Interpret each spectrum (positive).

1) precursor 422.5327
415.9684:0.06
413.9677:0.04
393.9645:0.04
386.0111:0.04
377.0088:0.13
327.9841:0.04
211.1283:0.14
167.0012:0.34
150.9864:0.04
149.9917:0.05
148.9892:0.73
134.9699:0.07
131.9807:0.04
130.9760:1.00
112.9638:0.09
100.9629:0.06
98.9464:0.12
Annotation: Likely inorganic or metal-containing ion. (p = 0.80). Observed at 8 s.

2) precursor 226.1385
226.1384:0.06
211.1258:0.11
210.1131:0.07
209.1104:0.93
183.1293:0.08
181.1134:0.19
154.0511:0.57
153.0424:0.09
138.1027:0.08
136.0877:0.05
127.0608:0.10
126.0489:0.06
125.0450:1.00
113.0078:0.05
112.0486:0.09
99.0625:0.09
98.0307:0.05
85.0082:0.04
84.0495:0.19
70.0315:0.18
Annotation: Precursor loses NH3 to 209.1104. Low-mass fragments fit 138.1027 C7H12N3+. No formula scored well. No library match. Observed at 23 s.

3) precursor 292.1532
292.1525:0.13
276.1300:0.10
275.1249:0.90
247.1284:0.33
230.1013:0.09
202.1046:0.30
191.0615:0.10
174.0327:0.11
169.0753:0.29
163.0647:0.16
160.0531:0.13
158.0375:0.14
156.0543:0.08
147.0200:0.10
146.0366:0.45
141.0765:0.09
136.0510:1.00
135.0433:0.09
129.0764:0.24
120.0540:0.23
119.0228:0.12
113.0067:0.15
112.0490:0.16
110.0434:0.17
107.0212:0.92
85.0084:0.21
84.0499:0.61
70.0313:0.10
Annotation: Low-mass fragments fit 141.0765 C5H9N4O+. No formula scored well. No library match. Observed at 25 s.

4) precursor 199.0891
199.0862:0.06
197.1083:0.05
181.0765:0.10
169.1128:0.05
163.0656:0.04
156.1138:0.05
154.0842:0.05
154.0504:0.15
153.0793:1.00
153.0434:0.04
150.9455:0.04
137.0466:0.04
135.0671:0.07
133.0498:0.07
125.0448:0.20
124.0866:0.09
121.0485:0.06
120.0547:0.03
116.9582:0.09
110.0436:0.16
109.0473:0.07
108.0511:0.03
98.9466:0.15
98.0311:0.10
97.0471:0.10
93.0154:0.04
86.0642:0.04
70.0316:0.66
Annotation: Low-mass fragments fit 124.0866 C6H10N3+. No formula scored well. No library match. Observed at 28 s.

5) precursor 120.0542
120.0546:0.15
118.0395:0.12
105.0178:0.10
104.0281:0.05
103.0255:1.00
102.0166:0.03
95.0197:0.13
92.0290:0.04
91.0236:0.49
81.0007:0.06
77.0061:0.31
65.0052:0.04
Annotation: Low-mass fragments fit 118.0395 C6H4N3+. No formula scored well. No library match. Observed at 31 s.

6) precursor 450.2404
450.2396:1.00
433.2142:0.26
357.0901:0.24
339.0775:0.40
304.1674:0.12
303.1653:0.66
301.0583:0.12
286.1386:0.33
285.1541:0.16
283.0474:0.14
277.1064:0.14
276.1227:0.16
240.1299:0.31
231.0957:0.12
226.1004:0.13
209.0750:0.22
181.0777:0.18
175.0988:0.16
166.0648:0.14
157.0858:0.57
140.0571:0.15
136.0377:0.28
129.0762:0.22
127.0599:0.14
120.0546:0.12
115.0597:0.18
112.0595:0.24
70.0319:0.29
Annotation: Precursor loses NH3 to 433.2142. Low-mass fragments fit 157.0858 C8H13O3+. No formula scored well. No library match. Observed at 36 s.

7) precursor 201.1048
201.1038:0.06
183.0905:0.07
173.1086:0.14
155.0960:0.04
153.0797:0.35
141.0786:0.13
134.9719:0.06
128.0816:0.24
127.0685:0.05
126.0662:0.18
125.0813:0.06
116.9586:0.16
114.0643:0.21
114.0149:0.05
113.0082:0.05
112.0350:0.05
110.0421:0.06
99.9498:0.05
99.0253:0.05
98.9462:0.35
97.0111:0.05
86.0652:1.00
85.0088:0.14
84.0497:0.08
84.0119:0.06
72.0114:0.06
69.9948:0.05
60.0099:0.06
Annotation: Precursor loses CO to 173.1086. No formula scored well. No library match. Observed at 41 s.

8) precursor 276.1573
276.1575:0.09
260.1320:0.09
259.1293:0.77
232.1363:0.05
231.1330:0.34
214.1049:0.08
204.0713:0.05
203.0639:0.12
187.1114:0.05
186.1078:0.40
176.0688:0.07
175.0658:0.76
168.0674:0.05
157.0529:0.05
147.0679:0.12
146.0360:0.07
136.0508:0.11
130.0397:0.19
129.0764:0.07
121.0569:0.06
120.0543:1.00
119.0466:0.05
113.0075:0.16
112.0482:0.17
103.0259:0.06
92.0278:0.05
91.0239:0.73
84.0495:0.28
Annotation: Precursor loses NH3 to 259.1293. No formula scored well. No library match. Observed at 45 s.

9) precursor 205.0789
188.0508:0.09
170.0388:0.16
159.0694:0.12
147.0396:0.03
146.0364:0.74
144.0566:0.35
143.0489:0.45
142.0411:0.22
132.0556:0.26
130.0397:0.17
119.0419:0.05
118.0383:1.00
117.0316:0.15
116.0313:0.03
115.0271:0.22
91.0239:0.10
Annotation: No formula scored well. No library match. Observed at 56 s.

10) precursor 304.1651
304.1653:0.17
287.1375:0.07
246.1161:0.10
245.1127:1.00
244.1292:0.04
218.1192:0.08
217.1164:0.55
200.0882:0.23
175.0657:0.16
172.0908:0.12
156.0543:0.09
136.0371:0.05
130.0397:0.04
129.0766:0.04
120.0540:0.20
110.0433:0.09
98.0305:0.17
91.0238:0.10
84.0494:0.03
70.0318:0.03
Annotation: Reads as magnesium adduct ion (MgC14H29O3Cl+). (p = 0.91). Observed at 62 s.

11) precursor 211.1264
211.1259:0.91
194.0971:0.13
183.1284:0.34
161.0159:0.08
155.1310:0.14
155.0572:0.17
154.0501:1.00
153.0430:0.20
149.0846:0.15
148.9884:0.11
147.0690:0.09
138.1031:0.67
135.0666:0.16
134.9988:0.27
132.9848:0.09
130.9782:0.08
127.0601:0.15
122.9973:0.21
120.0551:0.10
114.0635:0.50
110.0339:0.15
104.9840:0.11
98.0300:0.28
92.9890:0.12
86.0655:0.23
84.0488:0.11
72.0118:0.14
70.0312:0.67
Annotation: No formula scored well. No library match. Observed at 71 s.

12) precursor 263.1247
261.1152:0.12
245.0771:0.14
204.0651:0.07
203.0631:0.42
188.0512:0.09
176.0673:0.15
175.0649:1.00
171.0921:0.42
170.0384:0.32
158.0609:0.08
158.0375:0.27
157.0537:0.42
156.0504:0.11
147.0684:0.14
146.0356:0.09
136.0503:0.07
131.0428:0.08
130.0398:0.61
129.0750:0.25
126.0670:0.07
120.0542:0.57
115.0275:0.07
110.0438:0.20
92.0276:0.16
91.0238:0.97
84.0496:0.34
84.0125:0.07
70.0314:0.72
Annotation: Low-mass fragments fit 130.0398 C7H4N3+. No formula scored well. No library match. Observed at 74 s.

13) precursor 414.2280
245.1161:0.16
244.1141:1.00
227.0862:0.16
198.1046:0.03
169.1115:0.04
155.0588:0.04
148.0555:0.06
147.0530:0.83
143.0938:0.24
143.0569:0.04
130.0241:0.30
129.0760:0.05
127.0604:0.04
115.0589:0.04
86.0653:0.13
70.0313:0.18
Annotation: Reads as magnesium adduct ion (MgC18H36N3O4S+). (p = 0.63). Observed at 83 s.

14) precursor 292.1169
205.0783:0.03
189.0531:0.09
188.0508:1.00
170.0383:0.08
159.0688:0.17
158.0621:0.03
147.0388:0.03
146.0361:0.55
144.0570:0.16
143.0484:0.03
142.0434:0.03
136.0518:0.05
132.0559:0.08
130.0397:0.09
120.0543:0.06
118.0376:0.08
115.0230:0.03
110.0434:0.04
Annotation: Low-mass fragments fit 132.0559 C7H6N3+, 130.0397 C7H4N3+. No formula scored well. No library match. Observed at 85 s.

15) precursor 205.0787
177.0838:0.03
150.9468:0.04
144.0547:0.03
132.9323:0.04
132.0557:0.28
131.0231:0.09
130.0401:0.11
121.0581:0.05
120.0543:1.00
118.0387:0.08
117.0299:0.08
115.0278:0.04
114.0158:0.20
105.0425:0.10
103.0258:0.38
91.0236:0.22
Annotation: Precursor loses C3H9NO2 to 114.0158. No formula scored well. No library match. Observed at 90 s.

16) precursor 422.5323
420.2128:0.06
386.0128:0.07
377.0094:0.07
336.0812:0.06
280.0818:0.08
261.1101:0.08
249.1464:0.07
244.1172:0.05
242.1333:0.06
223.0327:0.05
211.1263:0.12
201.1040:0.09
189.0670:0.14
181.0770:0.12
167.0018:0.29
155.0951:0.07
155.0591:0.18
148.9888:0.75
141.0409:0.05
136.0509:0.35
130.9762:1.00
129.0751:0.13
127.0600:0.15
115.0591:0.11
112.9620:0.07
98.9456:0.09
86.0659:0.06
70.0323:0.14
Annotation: Likely inorganic or metal-containing ion. This scan alone may not settle the call. (p = 0.78). Observed at 97 s.

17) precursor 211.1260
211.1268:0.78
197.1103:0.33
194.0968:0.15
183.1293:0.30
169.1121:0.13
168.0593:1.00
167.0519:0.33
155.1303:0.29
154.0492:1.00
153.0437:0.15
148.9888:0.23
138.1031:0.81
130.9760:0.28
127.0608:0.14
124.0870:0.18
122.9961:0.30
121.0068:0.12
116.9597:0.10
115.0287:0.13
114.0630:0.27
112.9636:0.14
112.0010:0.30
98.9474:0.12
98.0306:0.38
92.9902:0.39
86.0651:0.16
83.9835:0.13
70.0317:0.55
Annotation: No formula scored well. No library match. Observed at 107 s.

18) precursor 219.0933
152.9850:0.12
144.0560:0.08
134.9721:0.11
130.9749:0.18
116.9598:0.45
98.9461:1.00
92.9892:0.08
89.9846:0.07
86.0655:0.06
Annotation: Likely inorganic or metal-containing ion. (p = 0.80). Observed at 118 s.

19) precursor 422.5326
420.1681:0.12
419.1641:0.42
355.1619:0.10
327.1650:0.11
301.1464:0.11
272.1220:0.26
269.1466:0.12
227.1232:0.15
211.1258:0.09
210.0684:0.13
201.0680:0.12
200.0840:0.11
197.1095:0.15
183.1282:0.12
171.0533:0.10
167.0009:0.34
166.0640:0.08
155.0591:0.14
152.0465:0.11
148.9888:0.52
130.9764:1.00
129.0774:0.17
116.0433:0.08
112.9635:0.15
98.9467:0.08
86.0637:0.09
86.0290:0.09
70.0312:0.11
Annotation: Likely inorganic or metal-containing ion. This scan alone may not settle the call. (p = 0.78). Observed at 119 s.

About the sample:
Species: Staphylococcus sp.
Mass spectrometer: impact HD
Material: culture extract of skin isolate
Setting: human skin isolate
Medium: TSB
Extract: SPE HLB, 100% MeOH elution
Title: Human Skin Microbiome Isolates
Keywords: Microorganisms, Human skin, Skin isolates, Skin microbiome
